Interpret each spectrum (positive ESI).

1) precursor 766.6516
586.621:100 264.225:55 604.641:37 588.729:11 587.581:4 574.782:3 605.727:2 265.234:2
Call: Ion formula probably C46H88NO7+. A better scan would help confirm this. Observed at 3664 s.

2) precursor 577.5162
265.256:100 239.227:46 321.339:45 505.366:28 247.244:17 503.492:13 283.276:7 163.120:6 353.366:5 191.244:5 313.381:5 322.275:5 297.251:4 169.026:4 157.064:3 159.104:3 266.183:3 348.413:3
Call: Composition C37H69O4+; not identified further. A better scan would help confirm this. Observed at 3664 s.

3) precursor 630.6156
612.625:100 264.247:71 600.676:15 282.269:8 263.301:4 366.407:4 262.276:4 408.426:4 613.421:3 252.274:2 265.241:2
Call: Composition C42H80NO2+; not identified further. A better scan would help confirm this. Some main peaks are unassigned, so the spectrum may be mixed. Observed at 3659 s.

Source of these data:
Organism: Mus musculus
Acquired on: LTQ Orbitrap Velos
Time: 2 days
Material: brain cortex
Treatment: wild-type West Nile virus
Method: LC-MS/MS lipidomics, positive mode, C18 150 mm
Extract: MPLEx chloroform/methanol, lipid phase
Strain: C57BL/6J
Study: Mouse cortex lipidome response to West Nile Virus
Tags: omics, lipidomics, WNV
